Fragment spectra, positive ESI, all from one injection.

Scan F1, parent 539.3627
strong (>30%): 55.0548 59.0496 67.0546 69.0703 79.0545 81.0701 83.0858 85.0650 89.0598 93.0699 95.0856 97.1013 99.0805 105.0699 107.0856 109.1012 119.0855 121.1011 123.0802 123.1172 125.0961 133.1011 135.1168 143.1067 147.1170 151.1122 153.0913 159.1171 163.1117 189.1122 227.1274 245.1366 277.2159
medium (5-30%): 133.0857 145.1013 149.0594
Ion formula probably C30H51O8+. Confidence 0.88. RT = 3.4 min.
Assigned peaks: 55.0548: C4H7+; 59.0496: C3H7O+; 67.0546: C5H7+; 69.0703: C5H9+; 79.0545: C6H7+; 81.0701: C6H9+; 83.0858: C6H11+; 85.0650: C5H9O+; 93.0699: C7H9+; 95.0856: C7H11+; 97.1013: C7H13+; 99.0805: C6H11O+; 105.0699: C8H9+; 107.0856: C8H11+; 109.1012: C8H13+; 119.0855: C9H11+; 121.1011: C9H13+; 123.0802: C8H11O+; 123.1172: C9H15+; 125.0961: C8H13O+; 133.1011: C10H13+; 135.1168: C10H15+; 143.1067: C8H15O2+; 145.1013: C11H13+; 147.1170: C11H15+; 149.0594: C9H9O2+; 151.1122: C10H15O+; 153.0913: C9H13O2+; 159.1171: C12H15+; 163.1117: C11H15O+; 189.1122: C9H17O4+; 227.1274: C12H19O4+; 277.2159: C18H29O2+

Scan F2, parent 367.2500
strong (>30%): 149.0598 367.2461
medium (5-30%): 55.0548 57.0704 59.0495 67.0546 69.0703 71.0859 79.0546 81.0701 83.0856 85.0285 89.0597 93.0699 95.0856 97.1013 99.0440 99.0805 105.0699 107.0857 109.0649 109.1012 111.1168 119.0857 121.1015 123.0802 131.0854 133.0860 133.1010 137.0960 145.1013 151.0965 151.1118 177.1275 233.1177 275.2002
Ion formula probably C21H35O5+. This scan alone may not settle the call. Confidence 0.78. RT = 3.4 min.
Assigned peaks: 55.0548: C4H7+; 57.0704: C4H9+; 59.0495: C3H7O+; 67.0546: C5H7+; 69.0703: C5H9+; 71.0859: C5H11+; 79.0546: C6H7+; 81.0701: C6H9+; 83.0856: C6H11+; 85.0285: C4H5O2+; 93.0699: C7H9+; 95.0856: C7H11+; 97.1013: C7H13+; 99.0440: C5H7O2+; 99.0805: C6H11O+; 105.0699: C8H9+; 107.0857: C8H11+; 109.0649: C7H9O+; 109.1012: C8H13+; 111.1168: C8H15+; 119.0857: C9H11+; 121.1015: C9H13+; 123.0802: C8H11O+; 131.0854: C10H11+; 133.1010: C10H13+; 137.0960: C9H13O+; 145.1013: C11H13+; 149.0598: C9H9O2+; 151.0965: C6H15O4+; 151.1118: C10H15O+; 177.1275: C12H17O+ (C9H18O4 lost); 275.2002: C18H27O2+ (C3H8O3 lost); 367.2461: C21H35O5+ precursor

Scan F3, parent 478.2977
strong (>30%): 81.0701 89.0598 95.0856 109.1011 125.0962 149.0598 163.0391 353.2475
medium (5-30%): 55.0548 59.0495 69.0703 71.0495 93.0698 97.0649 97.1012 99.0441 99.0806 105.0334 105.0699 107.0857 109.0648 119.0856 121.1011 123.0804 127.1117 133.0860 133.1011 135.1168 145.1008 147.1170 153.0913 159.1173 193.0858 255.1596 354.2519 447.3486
Ion C23H44NO9+, likely [M+NH4]+ of C23H40O9; structure open. This scan alone may not settle the call. Confidence 0.76. RT = 3.4 min.
Assigned peaks: 55.0548: C4H7+; 59.0495: C3H7O+; 69.0703: C5H9+; 71.0495: C4H7O+; 81.0701: C6H9+; 89.0598: C4H9O2+; 93.0698: C7H9+; 95.0856: C7H11+; 97.0649: C6H9O+; 97.1012: C7H13+; 99.0441: C5H7O2+; 99.0806: C6H11O+; 105.0334: C7H5O+; 105.0699: C8H9+; 107.0857: C8H11+; 109.0648: C7H9O+; 109.1011: C8H13+; 119.0856: C9H11+; 121.1011: C9H13+; 123.0804: C8H11O+; 125.0962: C8H13O+; 127.1117: C8H15O+; 133.0860: C6H13O3+; 133.1011: C10H13+; 135.1168: C10H15+; 145.1008: C11H13+; 147.1170: C11H15+; 149.0598: C9H9O2+; 153.0913: C9H13O2+; 159.1173: C12H15+; 163.0391: C9H7O3+; 193.0858: C11H13O3+; 255.1596: C14H23O4+

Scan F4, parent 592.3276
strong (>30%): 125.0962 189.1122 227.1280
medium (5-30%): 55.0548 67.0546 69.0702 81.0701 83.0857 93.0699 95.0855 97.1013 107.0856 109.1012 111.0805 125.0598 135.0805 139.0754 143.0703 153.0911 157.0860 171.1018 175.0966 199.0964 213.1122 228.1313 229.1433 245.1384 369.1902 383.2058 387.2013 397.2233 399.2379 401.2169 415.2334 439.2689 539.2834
Ion formula probably C28H50NO12+. RT = 3.4 min.
Assigned peaks: 55.0548: C4H7+; 67.0546: C5H7+; 69.0702: C5H9+; 81.0701: C6H9+; 83.0857: C6H11+; 93.0699: C7H9+; 95.0855: C7H11+; 97.1013: C7H13+; 107.0856: C8H11+; 109.1012: C8H13+; 111.0805: C7H11O+; 125.0598: C7H9O2+; 125.0962: C8H13O+; 135.0805: C9H11O+; 139.0754: C8H11O2+; 143.0703: C7H11O3+; 153.0911: C9H13O2+; 157.0860: C8H13O3+; 171.1018: C9H15O3+; 175.0966: C8H15O4+; 189.1122: C9H17O4+; 199.0964: C10H15O4+; 213.1122: C11H17O4+; 227.1280: C12H19O4+; 229.1433: C12H21O4+; 245.1384: C12H21O5+; 369.1902: C19H29O7+; 383.2058: C20H31O7+; 387.2013: C19H31O8+; 397.2233: C21H33O7+ (C7H17NO5 lost); 399.2379: C21H35O7+ (C7H15NO5 lost); 401.2169: C20H33O8+ (C8H17NO4 lost); 415.2334: C21H35O8+ (C7H15NO4 lost); 439.2689: C24H39O7+ (C4H11NO5 lost); 539.2834: C28H43O10+ (2 H2O + NH3 lost)

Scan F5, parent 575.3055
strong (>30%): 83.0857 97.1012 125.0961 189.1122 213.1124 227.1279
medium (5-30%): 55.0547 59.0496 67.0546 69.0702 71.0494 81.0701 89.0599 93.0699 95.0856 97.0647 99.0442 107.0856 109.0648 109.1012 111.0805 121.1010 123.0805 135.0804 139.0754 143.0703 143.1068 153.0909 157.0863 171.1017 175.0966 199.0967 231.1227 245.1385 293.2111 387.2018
Ion formula probably C28H47O12+. RT = 3.4 min.
Assigned peaks: 55.0547: C4H7+; 59.0496: C3H7O+; 67.0546: C5H7+; 69.0702: C5H9+; 71.0494: C4H7O+; 81.0701: C6H9+; 83.0857: C6H11+; 89.0599: C4H9O2+; 93.0699: C7H9+; 95.0856: C7H11+; 97.0647: C6H9O+; 97.1012: C7H13+; 99.0442: C5H7O2+; 107.0856: C8H11+; 109.0648: C7H9O+; 109.1012: C8H13+; 111.0805: C7H11O+; 121.1010: C9H13+; 123.0805: C8H11O+; 125.0961: C8H13O+; 135.0804: C9H11O+; 139.0754: C8H11O2+; 143.0703: C7H11O3+; 143.1068: C8H15O2+; 153.0909: C9H13O2+; 157.0863: C8H13O3+; 171.1017: C9H15O3+; 175.0966: C8H15O4+; 189.1122: C9H17O4+; 199.0967: C10H15O4+; 213.1124: C11H17O4+; 227.1279: C12H19O4+; 231.1227: C11H19O5+; 245.1385: C12H21O5+; 293.2111: C18H29O3+; 387.2018: C19H31O8+ (C9H16O4 lost)

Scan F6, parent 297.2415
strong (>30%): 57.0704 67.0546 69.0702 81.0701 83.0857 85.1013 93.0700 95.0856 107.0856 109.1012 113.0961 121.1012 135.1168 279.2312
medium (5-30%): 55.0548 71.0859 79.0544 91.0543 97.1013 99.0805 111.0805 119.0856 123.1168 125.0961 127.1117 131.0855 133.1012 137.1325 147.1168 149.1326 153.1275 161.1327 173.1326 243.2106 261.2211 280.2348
Ion formula C18H33O3+; adduct and structure open. This scan alone may not settle the call. Confidence 0.95. RT = 3.4 min.
Assigned peaks: 55.0548: C4H7+; 57.0704: C4H9+; 67.0546: C5H7+; 69.0702: C5H9+; 71.0859: C5H11+; 79.0544: C6H7+; 81.0701: C6H9+; 83.0857: C6H11+; 85.1013: C6H13+; 91.0543: C7H7+; 93.0700: C7H9+; 95.0856: C7H11+; 97.1013: C7H13+; 99.0805: C6H11O+ (C12H22O2 lost); 107.0856: C8H11+ (C10H22O3 lost); 109.1012: C8H13+ (C10H20O3 lost); 111.0805: C7H11O+ (C11H22O2 lost); 113.0961: C7H13O+ (C11H20O2 lost); 119.0856: C9H11+ (C9H22O3 lost); 121.1012: C9H13+ (C9H20O3 lost); 123.1168: C9H15+ (C9H18O3 lost); 125.0961: C8H13O+ (C10H20O2 lost); 127.1117: C8H15O+ (C10H18O2 lost); 131.0855: C10H11+ (C8H22O3 lost); 133.1012: C10H13+ (C8H20O3 lost); 135.1168: C10H15+ (C8H18O3 lost); 137.1325: C10H17+ (C8H16O3 lost); 147.1168: C11H15+ (C7H18O3 lost); 149.1326: C11H17+ (C7H16O3 lost); 153.1275: C10H17O+ (C8H16O2 lost); 161.1327: C12H17+ (C6H16O3 lost); 243.2106: C18H27+ (3 H2O lost); 261.2211: C18H29O+ (2 H2O lost); 279.2312: C18H31O2+ (H2O lost)

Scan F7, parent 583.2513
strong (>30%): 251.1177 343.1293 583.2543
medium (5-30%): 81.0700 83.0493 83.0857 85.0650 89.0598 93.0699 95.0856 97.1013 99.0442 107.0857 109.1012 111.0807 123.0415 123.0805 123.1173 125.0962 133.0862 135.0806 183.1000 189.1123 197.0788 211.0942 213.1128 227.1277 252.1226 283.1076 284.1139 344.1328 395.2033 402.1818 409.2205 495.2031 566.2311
Ion formula probably C33H35N4O6+. Confidence 0.51. RT = 3.5 min.
Assigned peaks: 81.0700: C6H9+; 83.0493: C5H7O+; 83.0857: C6H11+; 85.0650: C5H9O+; 93.0699: C7H9+; 95.0856: C7H11+; 97.1013: C7H13+; 99.0442: C5H7O2+; 107.0857: C8H11+; 109.1012: C8H13+; 111.0807: C7H11O+; 123.0805: C8H11O+; 123.1173: C9H15+; 125.0962: C8H13O+; 135.0806: C9H11O+; 211.0942: C9H13N3O3+•; 251.1177: C16H15N2O+; 283.1076: C16H15N2O3+; 343.1293: C18H19N2O5+; 395.2033: C28H27O2+ (C5H8N4O4 lost); 402.1818: C24H24N3O3+ (C9H11NO3 lost); 495.2031: C29H27N4O4+ (C4H8O2 lost); 566.2311: C33H32N3O6+ (NH3 lost); 583.2543: C33H35N4O6+ precursor

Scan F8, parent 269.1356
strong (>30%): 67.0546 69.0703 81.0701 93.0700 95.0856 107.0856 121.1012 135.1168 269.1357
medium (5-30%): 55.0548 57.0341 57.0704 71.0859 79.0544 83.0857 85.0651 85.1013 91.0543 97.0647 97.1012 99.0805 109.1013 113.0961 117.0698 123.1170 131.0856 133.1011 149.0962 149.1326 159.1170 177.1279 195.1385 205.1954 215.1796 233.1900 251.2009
Ion formula probably C12H22NaO5+. This spectrum alone may not be enough to confirm it. Confidence 0.65. RT = 3.5 min.
Assigned peaks: 55.0548: C4H7+; 57.0341: C3H5O+; 57.0704: C4H9+; 67.0546: C5H7+; 69.0703: C5H9+; 71.0859: C5H11+ (C7H11NaO5 lost); 79.0544: C6H7+ (C6H15NaO5 lost); 81.0701: C6H9+ (C6H13NaO5 lost); 83.0857: C6H11+ (C6H11NaO5 lost); 85.0651: C5H9O+ (C7H13NaO4 lost); 85.1013: C6H13+ (C6H9NaO5 lost); 91.0543: C7H7+ (C5H15NaO5 lost); 93.0700: C7H9+ (C5H13NaO5 lost); 95.0856: C7H11+ (C5H11NaO5 lost); 97.0647: C6H9O+ (C6H13NaO4 lost); 97.1012: C7H13+ (C5H9NaO5 lost); 99.0805: C6H11O+ (C6H11NaO4 lost); 107.0856: C8H11+ (C4H11NaO5 lost); 109.1013: C8H13+ (C4H9NaO5 lost); 113.0961: C7H13O+ (C5H9NaO4 lost); 117.0698: C9H9+ (C3H13NaO5 lost); 121.1012: C9H13+ (C3H9NaO5 lost); 123.1170: C9H15+ (C3H7NaO5 lost); 131.0856: C10H11+ (C2H11NaO5 lost); 133.1011: C10H13+ (C2H9NaO5 lost); 135.1168: C10H15+ (C2H7NaO5 lost); 149.0962: C10H13O+ (C2H9NaO4 lost); 149.1326: C11H17+ (CH5NaO5 lost); 177.1279: C12H17O+ (H5NaO4 lost); 195.1385: C12H19O2+ (H3NaO3 lost); 269.1357: C12H22NaO5+ precursor

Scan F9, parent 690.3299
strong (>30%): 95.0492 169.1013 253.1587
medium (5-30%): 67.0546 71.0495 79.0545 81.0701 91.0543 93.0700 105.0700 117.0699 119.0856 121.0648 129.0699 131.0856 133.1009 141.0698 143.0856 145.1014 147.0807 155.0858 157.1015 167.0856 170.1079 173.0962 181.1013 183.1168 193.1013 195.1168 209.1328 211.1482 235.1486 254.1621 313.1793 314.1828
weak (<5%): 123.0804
Ion C32H52NO15+, likely [M+NH4]+ of C32H48O15; structure open. Confidence 0.82. RT = 3.5 min.
Assigned peaks: 67.0546: C5H7+; 71.0495: C4H7O+; 79.0545: C6H7+; 81.0701: C6H9+; 91.0543: C7H7+; 93.0700: C7H9+; 95.0492: C6H7O+; 105.0700: C8H9+; 117.0699: C9H9+; 119.0856: C9H11+; 121.0648: C8H9O+; 123.0804: C8H11O+; 129.0699: C10H9+; 131.0856: C10H11+; 133.1009: C10H13+; 141.0698: C11H9+; 143.0856: C11H11+; 145.1014: C11H13+; 147.0807: C10H11O+; 155.0858: C12H11+; 157.1015: C12H13+; 167.0856: C13H11+; 169.1013: C13H13+; 173.0962: C12H13O+; 181.1013: C14H13+; 183.1168: C14H15+; 193.1013: C15H13+; 195.1168: C15H15+; 209.1328: C16H17+; 211.1482: C16H19+; 235.1486: C18H19+; 253.1587: C18H21O+; 313.1793: C20H25O3+

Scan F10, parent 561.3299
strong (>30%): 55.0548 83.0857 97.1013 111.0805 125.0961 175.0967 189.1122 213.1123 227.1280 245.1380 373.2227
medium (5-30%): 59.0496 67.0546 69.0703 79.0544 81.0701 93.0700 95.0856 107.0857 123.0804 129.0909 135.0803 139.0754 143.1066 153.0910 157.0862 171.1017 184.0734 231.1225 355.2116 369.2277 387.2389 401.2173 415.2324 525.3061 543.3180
Ion formula probably C28H49O11+. RT = 3.5 min.
Assigned peaks: 55.0548: C4H7+; 59.0496: C3H7O+; 67.0546: C5H7+; 69.0703: C5H9+; 79.0544: C6H7+; 81.0701: C6H9+; 83.0857: C6H11+; 93.0700: C7H9+; 95.0856: C7H11+; 97.1013: C7H13+; 107.0857: C8H11+; 111.0805: C7H11O+; 123.0804: C8H11O+; 125.0961: C8H13O+; 129.0909: C7H13O2+; 135.0803: C9H11O+; 139.0754: C8H11O2+; 143.1066: C8H15O2+; 153.0910: C9H13O2+; 157.0862: C8H13O3+; 171.1017: C9H15O3+; 175.0967: C8H15O4+; 184.0734: C9H12O4+•; 189.1122: C9H17O4+; 213.1123: C11H17O4+; 227.1280: C12H19O4+; 231.1225: C11H19O5+; 245.1380: C12H21O5+; 355.2116: C19H31O6+; 369.2277: C20H33O6+ (C8H16O5 lost); 373.2227: C19H33O7+ (C9H16O4 lost); 387.2389: C20H35O7+ (C8H14O4 lost); 401.2173: C20H33O8+ (C8H16O3 lost); 415.2324: C21H35O8+ (C7H14O3 lost); 525.3061: C28H45O9+ (2 H2O lost); 543.3180: C28H47O10+ (H2O lost)

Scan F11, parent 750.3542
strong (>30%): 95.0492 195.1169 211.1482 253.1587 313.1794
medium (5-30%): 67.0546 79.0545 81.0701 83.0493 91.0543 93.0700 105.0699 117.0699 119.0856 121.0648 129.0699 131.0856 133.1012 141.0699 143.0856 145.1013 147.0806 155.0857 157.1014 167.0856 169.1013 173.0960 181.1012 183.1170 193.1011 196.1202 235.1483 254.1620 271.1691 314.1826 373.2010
Ion C34H56NO17+, likely [M+NH4]+ of C34H52O17; structure open. Confidence 0.75. RT = 3.5 min.
Assigned peaks: 67.0546: C5H7+; 79.0545: C6H7+; 81.0701: C6H9+; 83.0493: C5H7O+; 91.0543: C7H7+; 93.0700: C7H9+; 95.0492: C6H7O+; 105.0699: C8H9+; 117.0699: C9H9+; 119.0856: C9H11+; 121.0648: C8H9O+; 129.0699: C10H9+; 131.0856: C10H11+; 133.1012: C10H13+; 141.0699: C11H9+; 143.0856: C11H11+; 145.1013: C11H13+; 147.0806: C10H11O+; 155.0857: C12H11+; 157.1014: C12H13+; 167.0856: C13H11+; 169.1013: C13H13+; 173.0960: C12H13O+; 181.1012: C14H13+; 183.1170: C14H15+; 193.1011: C15H13+; 195.1169: C15H15+; 211.1482: C16H19+; 235.1483: C18H19+; 253.1587: C18H21O+; 271.1691: C18H23O2+; 313.1794: C20H25O3+; 373.2010: C22H29O5+

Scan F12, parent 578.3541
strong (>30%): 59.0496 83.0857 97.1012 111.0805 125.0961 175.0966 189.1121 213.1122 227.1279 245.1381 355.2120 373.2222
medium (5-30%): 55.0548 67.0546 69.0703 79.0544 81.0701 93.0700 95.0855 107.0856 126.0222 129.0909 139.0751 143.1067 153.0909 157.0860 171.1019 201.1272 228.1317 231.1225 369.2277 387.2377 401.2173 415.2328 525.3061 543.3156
Ion formula probably C28H52NO11+. RT = 3.5 min.
Assigned peaks: 55.0548: C4H7+; 59.0496: C3H7O+; 67.0546: C5H7+; 69.0703: C5H9+; 79.0544: C6H7+; 81.0701: C6H9+; 83.0857: C6H11+; 93.0700: C7H9+; 95.0855: C7H11+; 97.1012: C7H13+; 107.0856: C8H11+; 111.0805: C7H11O+; 125.0961: C8H13O+; 129.0909: C7H13O2+; 139.0751: C8H11O2+; 143.1067: C8H15O2+; 153.0909: C9H13O2+; 157.0860: C8H13O3+; 171.1019: C9H15O3+; 175.0966: C8H15O4+; 189.1121: C9H17O4+; 201.1272: C14H17O+; 213.1122: C11H17O4+; 227.1279: C12H19O4+; 231.1225: C11H19O5+; 245.1381: C12H21O5+; 355.2120: C19H31O6+; 369.2277: C20H33O6+; 373.2222: C19H33O7+; 387.2377: C20H35O7+ (C8H17NO4 lost); 401.2173: C20H33O8+ (C8H19NO3 lost); 415.2328: C21H35O8+ (C7H17NO3 lost); 525.3061: C28H45O9+ (2 H2O + NH3 lost); 543.3156: C28H47O10+ (H2O + NH3 lost)

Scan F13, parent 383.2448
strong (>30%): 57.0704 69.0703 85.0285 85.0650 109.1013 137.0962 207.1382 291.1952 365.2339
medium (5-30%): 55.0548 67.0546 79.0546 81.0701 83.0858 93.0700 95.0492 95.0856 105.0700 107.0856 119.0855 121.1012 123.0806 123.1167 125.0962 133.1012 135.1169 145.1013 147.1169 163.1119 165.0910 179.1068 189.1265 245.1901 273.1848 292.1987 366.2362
Tentatively the lipid MG 18:4;O2 (C21H34O6, [M+H]+). Confidence 0.55. RT = 3.5 min.
Assigned peaks: 55.0548: C4H7+; 57.0704: C4H9+; 67.0546: C5H7+; 69.0703: C5H9+; 79.0546: C6H7+; 81.0701: C6H9+; 83.0858: C6H11+; 85.0285: C4H5O2+; 85.0650: C5H9O+; 93.0700: C7H9+; 95.0492: C6H7O+; 95.0856: C7H11+; 105.0700: C8H9+; 107.0856: C8H11+; 109.1013: C8H13+; 119.0855: C9H11+; 121.1012: C9H13+; 123.0806: C8H11O+; 123.1167: C9H15+; 125.0962: C8H13O+; 133.1012: C10H13+; 135.1169: C10H15+; 137.0962: C9H13O+; 145.1013: C11H13+; 147.1169: C11H15+; 163.1119: C11H15O+; 165.0910: C10H13O2+; 179.1068: C11H15O2+; 189.1265: C13H17O+ (C8H18O5 lost); 207.1382: C13H19O2+ (C8H16O4 lost); 245.1901: C17H25O+ (C4H10O5 lost); 273.1848: C18H25O2+ (C3H10O4 lost); 291.1952: C18H27O3+ (C3H8O3 lost); 365.2339: C21H33O5+ (H2O lost)

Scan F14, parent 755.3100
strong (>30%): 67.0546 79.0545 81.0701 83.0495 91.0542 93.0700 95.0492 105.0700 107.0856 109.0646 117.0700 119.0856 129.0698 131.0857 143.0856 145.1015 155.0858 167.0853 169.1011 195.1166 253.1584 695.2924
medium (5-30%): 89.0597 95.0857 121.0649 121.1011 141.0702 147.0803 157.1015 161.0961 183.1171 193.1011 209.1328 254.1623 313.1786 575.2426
Ion formula probably C34H52NaO17+. Another ion of the same compound would help confirm this. Confidence 0.73. RT = 3.5 min.
Assigned peaks: 67.0546: C5H7+; 79.0545: C6H7+; 81.0701: C6H9+; 83.0495: C5H7O+; 89.0597: C4H9O2+; 91.0542: C7H7+; 93.0700: C7H9+; 95.0492: C6H7O+; 95.0857: C7H11+; 105.0700: C8H9+; 107.0856: C8H11+; 109.0646: C7H9O+; 117.0700: C9H9+; 119.0856: C9H11+; 121.0649: C8H9O+; 121.1011: C9H13+; 129.0698: C10H9+; 131.0857: C10H11+; 141.0702: C11H9+; 143.0856: C11H11+; 145.1015: C11H13+; 147.0803: C10H11O+; 155.0858: C12H11+; 157.1015: C12H13+; 161.0961: C11H13O+; 167.0853: C13H11+; 169.1011: C13H13+; 183.1171: C14H15+; 193.1011: C15H13+; 195.1166: C15H15+; 209.1328: C16H17+; 253.1584: C18H21O+; 575.2426: C28H40NaO11+ (C6H12O6 lost)

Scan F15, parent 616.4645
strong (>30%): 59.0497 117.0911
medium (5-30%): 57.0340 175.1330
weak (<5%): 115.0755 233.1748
Likely PPG (10), CC(O)COC(C)COC(C)COC(C)COC(C)COC(C)COC(C)COC(C)COC(C)COC(C)CO (C30H62O11, [M+NH4]+). Confidence 0.81. RT = 3.5 min.
Chance of each structure for C30H62O11 [M+NH4]+: PPG (10), CC(O)COC(C)COC(C)COC(C)COC(C)COC(C)COC(C)COC(C)COC(C)COC(C)CO, p=0.81; CC(O)COC(C)COC(C)COC(C)COC(C)COCC(C)OCC(C)OCC(C)OCC(C)OCC(C)O, p=0.06; something else, p=0.13
Assigned peaks: 57.0340: C3H5O+; 59.0497: C3H7O+; 115.0755: C6H11O2+; 117.0911: C6H13O2+; 175.1330: C9H19O3+; 233.1748: C12H25O4+

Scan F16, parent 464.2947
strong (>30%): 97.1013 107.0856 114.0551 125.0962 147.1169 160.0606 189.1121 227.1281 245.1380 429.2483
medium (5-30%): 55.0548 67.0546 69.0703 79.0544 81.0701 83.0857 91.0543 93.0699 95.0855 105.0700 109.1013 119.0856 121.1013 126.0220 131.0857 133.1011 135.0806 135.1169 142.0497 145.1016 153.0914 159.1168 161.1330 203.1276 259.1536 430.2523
By mass alone: 161.1330 C12H17+, 159.1168 C12H15+, 147.1169 C11H15+, 145.1016 C11H13+, 142.0497 C6H8NO3+, 135.1169 C10H15+, 133.1011 C10H13+, 131.0857 C10H11+, 121.1013 C9H13+, 119.0856 C9H11+, 114.0551 C5H8NO2+, 109.1013 C8H13+, 107.0856 C8H11+, 105.0700 C8H9+, 97.1013 C7H13+, 95.0855 C7H11+, 93.0699 C7H9+, 91.0543 C7H7+, 83.0857 C6H11+, 81.0701 C6H9+, 79.0544 C6H7+, 69.0703 C5H9+, 67.0546 C5H7+, 55.0548 C4H7+. Commonly read as 91.0543 (benzyl or tropylium), though other structures fit. RT = 3.5 min

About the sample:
Organism: Homo sapiens
Mass spectrometer: Q Exactive
Run details: method: C18 reverse phase, positive ESI, Q Exactive; time: day 2; extract: ethanol-water (9:1); material: feces
